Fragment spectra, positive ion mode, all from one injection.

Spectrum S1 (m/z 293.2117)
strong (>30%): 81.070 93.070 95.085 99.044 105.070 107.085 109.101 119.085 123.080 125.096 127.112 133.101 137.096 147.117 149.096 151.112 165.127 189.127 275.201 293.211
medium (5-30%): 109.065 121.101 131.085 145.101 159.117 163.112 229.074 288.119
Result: Precursor loses H2O to 275.201. Peaks explained: 275.201 C18H27O2+, 151.112 C10H15O+, 125.096 C8H13O+, 123.080 C8H11O+, 107.085 C8H11+, 95.085 C7H11+. A weak lead: FA 18:4;O, C18H28O3, [M+H]+. Estimated probability 0.59. RT = 4.2 min

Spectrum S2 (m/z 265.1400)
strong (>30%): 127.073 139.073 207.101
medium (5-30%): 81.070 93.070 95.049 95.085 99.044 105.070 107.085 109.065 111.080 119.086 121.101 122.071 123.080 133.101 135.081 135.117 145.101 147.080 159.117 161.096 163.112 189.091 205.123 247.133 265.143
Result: Fragments with one fitting formula: 121.101 C9H13+, 99.044 C5H7O2+, 81.070 C6H9+. RT = 4.3 min

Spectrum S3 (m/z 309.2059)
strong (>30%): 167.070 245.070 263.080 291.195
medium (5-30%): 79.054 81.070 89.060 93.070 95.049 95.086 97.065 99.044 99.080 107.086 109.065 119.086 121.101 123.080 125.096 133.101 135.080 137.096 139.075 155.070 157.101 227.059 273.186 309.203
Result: Precursor loses H2O to 291.195, 2 H2O to 273.186. Fragment formulas: 291.195 C18H27O3+, 167.070 C9H11O3+, 81.070 C6H9+. The ion is C18H29O4+. Estimated probability 0.99. RT = 4.3 min

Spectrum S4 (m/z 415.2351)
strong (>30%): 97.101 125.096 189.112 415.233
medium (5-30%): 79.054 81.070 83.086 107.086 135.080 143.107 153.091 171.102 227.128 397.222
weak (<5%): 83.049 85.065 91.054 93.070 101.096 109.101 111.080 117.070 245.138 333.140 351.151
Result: Fragments with one fitting formula: 125.096 C8H13O+, 97.101 C7H13+, 83.086 C6H11+. Candidate ion formulas, none certain: C22H31N4O4+ (score 0.24, explains 96%). RT = 4.3 min

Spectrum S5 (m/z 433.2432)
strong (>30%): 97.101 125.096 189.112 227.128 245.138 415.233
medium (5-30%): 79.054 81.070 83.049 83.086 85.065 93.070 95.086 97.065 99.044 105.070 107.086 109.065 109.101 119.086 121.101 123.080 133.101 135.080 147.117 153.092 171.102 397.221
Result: Likely magnesium adduct ion: MgC18H39N3O5S+. Estimated probability 0.54. RT = 4.3 min

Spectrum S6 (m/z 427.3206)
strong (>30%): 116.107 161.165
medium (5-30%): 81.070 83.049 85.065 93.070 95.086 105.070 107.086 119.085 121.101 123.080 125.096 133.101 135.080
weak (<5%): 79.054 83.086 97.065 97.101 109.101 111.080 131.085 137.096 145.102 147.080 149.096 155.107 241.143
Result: Tentative composition C28H43O3+. This spectrum alone may not be enough to confirm it. Some main peaks are unassigned, so the spectrum may be mixed. RT = 4.4 min

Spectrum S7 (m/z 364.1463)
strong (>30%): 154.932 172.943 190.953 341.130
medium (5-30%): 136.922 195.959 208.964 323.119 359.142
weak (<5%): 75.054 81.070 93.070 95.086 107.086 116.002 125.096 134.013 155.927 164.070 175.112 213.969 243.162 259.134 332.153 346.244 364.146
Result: Reads as metal adduct ion. Estimated probability 0.54. RT = 4.4 min

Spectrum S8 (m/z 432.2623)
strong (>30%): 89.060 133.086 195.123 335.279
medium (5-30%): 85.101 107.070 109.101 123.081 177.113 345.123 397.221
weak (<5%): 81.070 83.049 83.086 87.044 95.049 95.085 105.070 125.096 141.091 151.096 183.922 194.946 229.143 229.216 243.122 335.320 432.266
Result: Assigned ions: 335.279 C18H39O5+, 195.123 C8H19O5+, 89.060 C4H9O2+. [M+NH4]+ of C18H38O8S; a weak lead is CCCCCCCCCCOCCOCCOCCOCCOS(=O)(=O)O or something close to it. Estimated probability 0.63. RT = 4.4 min.
Chance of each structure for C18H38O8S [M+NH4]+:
  CCCCCCCCCCOCCOCCOCCOCCOS(=O)(=O)O, p=0.63
  other, p=0.37

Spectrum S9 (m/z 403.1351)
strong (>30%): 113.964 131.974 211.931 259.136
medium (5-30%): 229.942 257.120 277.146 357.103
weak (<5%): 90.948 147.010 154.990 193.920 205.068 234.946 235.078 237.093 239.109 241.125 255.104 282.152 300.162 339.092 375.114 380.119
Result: Likely iron adduct ion: FeC16H31N2O4S+. Estimated probability 0.83. RT = 4.5 min

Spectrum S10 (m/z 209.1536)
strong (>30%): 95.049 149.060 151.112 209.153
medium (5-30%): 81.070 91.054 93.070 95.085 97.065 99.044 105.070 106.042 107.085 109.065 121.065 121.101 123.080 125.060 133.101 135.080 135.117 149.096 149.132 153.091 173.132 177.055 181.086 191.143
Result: Precursor loses H2O to 191.143, 2 H2O to 173.132, C2H4O2 to 149.132. Assigned ions: 151.112 C10H15O+, 123.080 C8H11O+, 99.044 C5H7O2+, 95.049 C6H7O+. Likely formula C13H20O2 ([M+H]+, ion C13H21O2+). Estimated probability 0.80. RT = 4.5 min

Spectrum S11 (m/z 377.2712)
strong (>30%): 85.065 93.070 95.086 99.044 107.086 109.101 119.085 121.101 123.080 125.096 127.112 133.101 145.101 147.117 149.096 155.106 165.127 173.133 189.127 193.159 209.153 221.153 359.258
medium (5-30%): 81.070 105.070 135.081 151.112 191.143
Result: Candidate ion formulas, none certain: C20H41O4S+ (score 0.88, explains 91%). The first would be C20H40O4S as [M+H]+. If C20H41O4S+: main product ions: 127.112 C8H15O+, 125.096 C8H13O+. RT = 4.5 min

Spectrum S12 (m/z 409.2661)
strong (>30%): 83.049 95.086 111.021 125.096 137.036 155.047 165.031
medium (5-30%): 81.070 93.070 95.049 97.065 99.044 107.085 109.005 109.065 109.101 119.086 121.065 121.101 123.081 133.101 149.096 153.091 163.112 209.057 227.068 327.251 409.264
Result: Tentative composition C20H38N2NaO5+. This ion alone may not settle the call. Estimated probability 0.59. RT = 4.5 min

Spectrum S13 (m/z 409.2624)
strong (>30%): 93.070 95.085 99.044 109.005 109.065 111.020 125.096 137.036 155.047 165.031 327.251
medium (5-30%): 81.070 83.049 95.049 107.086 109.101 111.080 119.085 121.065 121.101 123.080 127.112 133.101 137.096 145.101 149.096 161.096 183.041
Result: Fragments with one fitting formula: 125.096 C8H13O+, 99.044 C5H7O2+, 95.085 C7H11+. RT = 4.6 min

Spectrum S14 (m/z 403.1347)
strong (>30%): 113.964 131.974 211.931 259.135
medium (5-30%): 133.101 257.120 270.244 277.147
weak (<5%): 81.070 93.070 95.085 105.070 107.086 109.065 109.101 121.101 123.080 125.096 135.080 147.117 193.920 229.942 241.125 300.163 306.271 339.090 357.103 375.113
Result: Likely iron adduct ion: FeC16H31N2O4S+. Estimated probability 0.83. RT = 4.6 min

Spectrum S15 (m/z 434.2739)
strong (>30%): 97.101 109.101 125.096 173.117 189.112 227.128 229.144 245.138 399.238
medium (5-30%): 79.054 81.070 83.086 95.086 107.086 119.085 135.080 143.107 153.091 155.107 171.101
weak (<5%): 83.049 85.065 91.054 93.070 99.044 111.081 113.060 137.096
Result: Precursor loses H2O + NH3 to 399.238. Main product ions: 229.144 C12H21O4+, 227.128 C12H19O4+. Likely formula C21H36O8 ([M+NH4]+, ion C21H40NO8+). Estimated probability 0.98. RT = 4.6 min

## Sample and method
Organism listed for the study: Homo sapiens
MS platform: Q Exactive
Material: surface swab
Extract: ethanol
Setting: house
Project: Homechem LCMS data
